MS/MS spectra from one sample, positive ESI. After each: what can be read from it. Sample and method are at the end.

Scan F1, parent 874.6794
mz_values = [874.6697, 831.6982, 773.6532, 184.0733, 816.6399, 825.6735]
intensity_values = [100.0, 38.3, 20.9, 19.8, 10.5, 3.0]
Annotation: Tentative composition C49H94N3NaO6P+. This ion alone may not settle the call. RT = 7.4 min

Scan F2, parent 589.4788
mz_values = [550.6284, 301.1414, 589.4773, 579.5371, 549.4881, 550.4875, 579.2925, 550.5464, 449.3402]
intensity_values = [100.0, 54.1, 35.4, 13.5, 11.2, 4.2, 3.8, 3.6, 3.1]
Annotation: Tentative composition C35H66NaO5+. A better scan would help confirm this. Some main peaks are unassigned, so the spectrum may be mixed. RT = 7.5 min

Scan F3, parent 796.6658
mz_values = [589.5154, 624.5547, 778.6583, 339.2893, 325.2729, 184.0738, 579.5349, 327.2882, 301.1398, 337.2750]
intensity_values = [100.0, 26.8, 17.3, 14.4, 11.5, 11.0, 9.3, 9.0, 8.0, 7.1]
annotation = ["C38H69O4+", "C38H74NO5+", "C47H88NO7+ (loss of H2O)", "C21H39O3+", "C20H37O3+", "C9H12O4+•", "C37H71O4+", "C20H39O3+", "", "C21H37O3+"]
Annotation: Probably HexCer 41:2;O2, C47H89NO8, as [M+H]+. RT = 7.8 min

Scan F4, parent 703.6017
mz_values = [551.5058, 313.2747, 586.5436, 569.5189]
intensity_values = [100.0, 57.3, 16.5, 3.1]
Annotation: Tentative formulas, best first: C41H84O6P+ (97% of fragment height). Top candidate: [M+H]+ of C41H83O6P. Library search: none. RT = 7.9 min

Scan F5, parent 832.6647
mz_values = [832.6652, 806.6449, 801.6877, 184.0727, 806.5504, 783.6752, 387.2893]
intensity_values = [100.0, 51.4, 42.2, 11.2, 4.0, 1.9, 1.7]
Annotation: Ion C48H91NNaO8+, likely [M+Na]+ of C48H91NO8; structure open. A better scan would help confirm this. RT = 7.9 min

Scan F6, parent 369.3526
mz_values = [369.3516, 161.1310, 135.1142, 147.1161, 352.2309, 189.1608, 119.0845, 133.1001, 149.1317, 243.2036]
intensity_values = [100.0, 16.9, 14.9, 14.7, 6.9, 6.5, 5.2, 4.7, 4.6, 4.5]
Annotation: Composition C27H45+; not identified further. RT = 7.9 min

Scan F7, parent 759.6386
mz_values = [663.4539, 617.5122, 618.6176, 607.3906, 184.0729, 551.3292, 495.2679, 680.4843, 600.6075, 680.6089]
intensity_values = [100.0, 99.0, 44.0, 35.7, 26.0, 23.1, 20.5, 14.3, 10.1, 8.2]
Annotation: Tentative composition C43H88N2O6P+. RT = 8.0 min

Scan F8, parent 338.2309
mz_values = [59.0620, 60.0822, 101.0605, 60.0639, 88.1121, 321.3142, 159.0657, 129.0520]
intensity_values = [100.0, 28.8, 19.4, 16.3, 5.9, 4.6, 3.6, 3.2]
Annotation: Small ions: 101.0605 C5H9O2+, 88.1121 C5H14N+. Formula: undetermined. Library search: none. RT = 8.0 min

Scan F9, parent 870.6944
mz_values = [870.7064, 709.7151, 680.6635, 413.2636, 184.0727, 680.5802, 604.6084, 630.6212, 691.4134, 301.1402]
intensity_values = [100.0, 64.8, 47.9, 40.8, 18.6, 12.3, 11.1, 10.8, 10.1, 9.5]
annotation = ["", "", "", "C19H42O7P+", "C5H15NO4P+", "", "", "", "", "C11H26O7P+"]
Annotation: Tentative composition C50H97NO8P+. RT = 8.4 min

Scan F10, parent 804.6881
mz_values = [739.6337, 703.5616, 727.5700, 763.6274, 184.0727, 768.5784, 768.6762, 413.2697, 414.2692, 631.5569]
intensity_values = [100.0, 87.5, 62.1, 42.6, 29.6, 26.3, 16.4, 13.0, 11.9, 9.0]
annotation = ["C45H88O5P+ (loss of CH7NO2)", "C40H80O7P+", "", "", "C5H15NO4P+", "", "", "", "", ""]
Annotation: Tentatively the lipid PC O-38:0 (C46H94NO7P, [M+H]+). RT = 8.5 min

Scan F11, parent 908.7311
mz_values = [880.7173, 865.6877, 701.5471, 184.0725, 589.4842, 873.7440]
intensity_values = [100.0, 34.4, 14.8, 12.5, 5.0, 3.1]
annotation = ["C54H97NaO7+•", "C53H94NaO7+ (loss of C2H5N)", "", "C10H11NNaO+", "C37H65O5+", ""]
Annotation: Tentative composition C55H99NNaO7+. This ion alone may not settle the call. RT = 8.7 min

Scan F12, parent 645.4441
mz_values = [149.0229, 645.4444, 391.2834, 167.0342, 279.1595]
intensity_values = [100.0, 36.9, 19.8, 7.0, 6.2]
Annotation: Tentative composition C42H62O3P+. This ion alone may not settle the call. RT = 8.7 min

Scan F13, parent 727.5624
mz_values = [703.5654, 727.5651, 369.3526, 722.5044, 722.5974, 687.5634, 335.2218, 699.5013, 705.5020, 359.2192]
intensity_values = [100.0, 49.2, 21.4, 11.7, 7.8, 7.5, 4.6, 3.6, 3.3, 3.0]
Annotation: Tentative formulas, best first: C44H75N2O6+ (63% of fragment height). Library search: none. RT = 8.7 min

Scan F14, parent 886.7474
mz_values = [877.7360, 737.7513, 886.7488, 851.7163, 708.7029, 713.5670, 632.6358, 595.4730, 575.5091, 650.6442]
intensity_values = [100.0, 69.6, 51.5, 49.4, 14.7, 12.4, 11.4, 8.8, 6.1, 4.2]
annotation = ["", "C52H97O+", "C55H100NO7+ (precursor)", "C55H95O6+ (loss of H2O + NH3)", "C49H90NO+", "C45H77O6+", "C42H82NO2+", "", "", "C42H84NO3+"]
Annotation: Tentative composition C55H100NO7+. A better scan would help confirm this. RT = 8.9 min

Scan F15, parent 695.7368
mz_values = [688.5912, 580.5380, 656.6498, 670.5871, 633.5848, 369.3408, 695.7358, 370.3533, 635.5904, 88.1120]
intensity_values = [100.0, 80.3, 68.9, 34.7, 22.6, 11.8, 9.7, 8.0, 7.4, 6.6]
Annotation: Reads as inorganic or metal-containing ion. RT = 8.9 min

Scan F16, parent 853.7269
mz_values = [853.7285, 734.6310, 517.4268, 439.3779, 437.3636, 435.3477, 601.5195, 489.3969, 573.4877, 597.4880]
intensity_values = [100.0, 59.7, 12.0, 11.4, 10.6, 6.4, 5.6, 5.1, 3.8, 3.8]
annotation = ["C55H97O6+ (precursor)", "C53H82O+•", "C33H57O4+", "C27H51O4+", "C27H49O4+", "C27H47O4+", "C39H69O4+", "", "C37H65O4+", "C39H65O4+"]
Annotation: Tentative composition C55H97O6+. A better scan would help confirm this. RT = 8.9 min

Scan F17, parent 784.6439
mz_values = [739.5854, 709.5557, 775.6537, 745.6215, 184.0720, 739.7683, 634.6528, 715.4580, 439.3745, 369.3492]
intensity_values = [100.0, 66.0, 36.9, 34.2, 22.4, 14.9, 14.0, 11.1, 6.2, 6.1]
annotation = ["C47H79O6+ (loss of C2H7N)", "", "", "C46H83NO6+•", "C9H12O4+•", "", "", "", "C27H51O4+", "C27H45+"]
Annotation: Tentative composition C49H86NO6+. A better scan would help confirm this. RT = 9.0 min

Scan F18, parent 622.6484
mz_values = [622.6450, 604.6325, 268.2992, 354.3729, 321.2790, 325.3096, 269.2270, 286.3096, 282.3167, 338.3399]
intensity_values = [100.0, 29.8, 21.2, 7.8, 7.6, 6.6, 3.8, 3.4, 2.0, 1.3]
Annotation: Ion C41H84NO2+, likely [M+H]+ of C41H83NO2; structure open. RT = 9.0 min

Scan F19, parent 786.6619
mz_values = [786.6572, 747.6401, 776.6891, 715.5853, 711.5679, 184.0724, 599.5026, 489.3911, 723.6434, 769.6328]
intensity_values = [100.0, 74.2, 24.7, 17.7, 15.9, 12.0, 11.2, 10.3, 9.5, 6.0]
annotation = ["C49H88NO6+ (precursor)", "C46H85NO6+•", "", "C45H79O6+ (loss of C4H9N)", "", "C9H12O4+•", "C39H67O4+", "C31H53O4+", "", "C49H85O6+ (loss of NH3)"]
Annotation: Tentative composition C49H88NO6+. Likely class: Glycerolipids. RT = 9.2 min

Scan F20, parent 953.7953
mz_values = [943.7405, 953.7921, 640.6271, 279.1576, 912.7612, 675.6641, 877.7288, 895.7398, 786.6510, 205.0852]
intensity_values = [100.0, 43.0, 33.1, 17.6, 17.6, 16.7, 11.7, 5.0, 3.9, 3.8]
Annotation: Composition C59H105N2O7+; not identified further. This ion alone may not settle the call. RT = 9.2 min

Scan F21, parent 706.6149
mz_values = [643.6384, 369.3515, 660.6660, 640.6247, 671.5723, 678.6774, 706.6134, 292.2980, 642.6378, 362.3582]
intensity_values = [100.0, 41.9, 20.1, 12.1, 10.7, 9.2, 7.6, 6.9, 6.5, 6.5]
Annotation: Composition C47H80NO3+; not identified further. Some main peaks are unassigned, so the spectrum may be mixed. RT = 9.2 min

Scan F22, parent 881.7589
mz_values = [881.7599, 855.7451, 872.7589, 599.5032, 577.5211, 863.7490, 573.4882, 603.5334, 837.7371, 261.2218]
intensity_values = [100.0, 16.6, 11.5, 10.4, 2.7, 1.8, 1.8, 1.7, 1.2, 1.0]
annotation = ["C57H101O6+ (precursor)", "C55H99O6+ (loss of C2H2)", "", "C39H67O4+", "C37H69O4+", "C57H99O5+ (loss of H2O)", "C37H65O4+", "C39H71O4+", "C55H97O5+ (loss of C2H4O)", "C18H29O+"]
Annotation: Ion C57H101O6+, likely [M+H]+ of C57H100O6; structure open. RT = 9.3 min

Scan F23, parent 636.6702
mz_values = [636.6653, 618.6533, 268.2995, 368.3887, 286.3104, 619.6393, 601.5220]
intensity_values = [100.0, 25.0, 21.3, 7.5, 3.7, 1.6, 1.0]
annotation = ["C42H86NO2+ (precursor)", "C42H84NO+ (loss of H2O)", "C18H38N+", "C24H50NO+", "C18H40NO+", "C42H83O2+ (loss of NH3)", ""]
Annotation: [M+H]+ of C42H85NO2; a weak lead is N-[(2S,3R)-3-hydroxyoctadecan-2-yl]tetracosanamide, CCCCCCCCCCCCCCCCCCCCCCCC(=O)NC(C)C(O)CCCCCCCCCCCCCCC or something close to it. RT = 9.3 min.
Ranked candidates for C42H85NO2 [M+H]+: N-[(2S,3R)-3-hydroxyoctadecan-2-yl]tetracosanamide, CCCCCCCCCCCCCCCCCCCCCCCC(=O)NC(C)C(O)CCCCCCCCCCCCCCC: 53%; N-(1-hydroxyoctadecan-2-yl)tetracosanamide, CCCCCCCCCCCCCCCCCCCCCCCC(=O)NC(CO)CCCCCCCCCCCCCCCC: 5%; not listed: 42%

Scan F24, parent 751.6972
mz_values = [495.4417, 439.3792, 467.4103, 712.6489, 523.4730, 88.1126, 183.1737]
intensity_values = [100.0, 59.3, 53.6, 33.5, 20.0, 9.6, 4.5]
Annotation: Small ions: 88.1126 C5H14N+. Tentative formulas, best first: C46H91N2O5+ (89% of fragment height). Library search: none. RT = 9.4 min

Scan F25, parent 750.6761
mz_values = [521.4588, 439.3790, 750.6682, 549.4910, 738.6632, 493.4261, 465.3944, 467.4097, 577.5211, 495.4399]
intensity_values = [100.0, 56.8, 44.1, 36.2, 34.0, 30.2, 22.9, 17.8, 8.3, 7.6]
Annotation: Tentative formulas, best first: C50H88NO3+ (89% of fragment height). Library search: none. RT = 9.4 min

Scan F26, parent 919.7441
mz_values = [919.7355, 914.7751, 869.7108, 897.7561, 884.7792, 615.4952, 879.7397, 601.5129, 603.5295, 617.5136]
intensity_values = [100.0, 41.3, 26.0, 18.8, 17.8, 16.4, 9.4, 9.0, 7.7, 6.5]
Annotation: Tentative composition C57H100NaO7+. This ion alone may not settle the call. RT = 9.5 min

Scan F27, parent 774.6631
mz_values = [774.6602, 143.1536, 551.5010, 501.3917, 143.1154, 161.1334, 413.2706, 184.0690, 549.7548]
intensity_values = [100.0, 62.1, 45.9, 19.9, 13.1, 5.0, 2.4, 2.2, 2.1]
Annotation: Small ions: 161.1334 C12H17+, 143.1536 C8H19N2+. Formula: undetermined. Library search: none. RT = 9.6 min

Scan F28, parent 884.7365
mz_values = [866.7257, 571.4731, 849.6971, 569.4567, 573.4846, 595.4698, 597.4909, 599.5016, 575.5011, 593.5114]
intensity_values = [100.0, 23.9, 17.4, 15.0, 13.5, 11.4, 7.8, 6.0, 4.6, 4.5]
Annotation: Neutral losses: H2O to 866.7257, H2O + NH3 to 849.6971. Formula: undetermined. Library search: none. RT = 9.6 min

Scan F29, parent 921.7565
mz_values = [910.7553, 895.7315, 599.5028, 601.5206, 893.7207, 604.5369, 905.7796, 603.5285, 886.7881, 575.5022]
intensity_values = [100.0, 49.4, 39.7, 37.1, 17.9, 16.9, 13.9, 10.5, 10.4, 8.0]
annotation = ["", "", "", "C39H69O4+", "C55H98NaO7+ (loss of C2H4)", "", "", "C37H72NaO4+", "", ""]
Annotation: Tentative composition C57H102NaO7+. This ion alone may not settle the call. RT = 9.6 min

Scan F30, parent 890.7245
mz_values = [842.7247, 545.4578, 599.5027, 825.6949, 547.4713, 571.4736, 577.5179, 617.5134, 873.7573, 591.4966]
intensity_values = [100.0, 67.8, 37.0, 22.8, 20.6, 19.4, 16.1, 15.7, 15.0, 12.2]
annotation = ["", "C35H61O4+", "C39H67O4+", "C53H93O6+ (loss of C4H3N)", "C35H63O4+", "C37H63O4+", "C37H69O4+", "C39H69O5+", "", "C37H67O5+"]
Annotation: Tentative composition C57H96NO6+. RT = 9.7 min

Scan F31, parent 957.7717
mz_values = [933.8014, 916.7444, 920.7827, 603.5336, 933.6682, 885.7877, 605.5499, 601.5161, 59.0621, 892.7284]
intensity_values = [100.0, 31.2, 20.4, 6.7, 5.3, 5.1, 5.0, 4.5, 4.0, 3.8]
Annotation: Tentative composition C61H101N2O6+. This ion alone may not settle the call. Some main peaks are unassigned, so the spectrum may be mixed. RT = 9.7 min

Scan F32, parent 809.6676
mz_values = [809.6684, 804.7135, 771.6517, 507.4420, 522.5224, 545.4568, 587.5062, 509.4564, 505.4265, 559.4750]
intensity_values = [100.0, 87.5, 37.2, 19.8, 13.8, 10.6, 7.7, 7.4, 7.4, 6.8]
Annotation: Tentative composition C50H90NaO6+. This ion alone may not settle the call. RT = 9.7 min

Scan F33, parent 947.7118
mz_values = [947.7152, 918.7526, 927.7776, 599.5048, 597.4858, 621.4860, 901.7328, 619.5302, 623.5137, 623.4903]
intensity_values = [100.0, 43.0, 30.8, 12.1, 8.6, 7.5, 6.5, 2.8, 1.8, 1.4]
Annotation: Composition C61H96NaO6+; not identified further. This ion alone may not settle the call. RT = 9.8 min

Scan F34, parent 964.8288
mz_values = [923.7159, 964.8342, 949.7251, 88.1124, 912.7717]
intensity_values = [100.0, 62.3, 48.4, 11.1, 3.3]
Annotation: Tentative composition C62H110NO6+. A better scan would help confirm this. Some main peaks are unassigned, so the spectrum may be mixed. RT = 9.8 min

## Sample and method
Method: QTOF positive mode
Run type: pooled QC
Data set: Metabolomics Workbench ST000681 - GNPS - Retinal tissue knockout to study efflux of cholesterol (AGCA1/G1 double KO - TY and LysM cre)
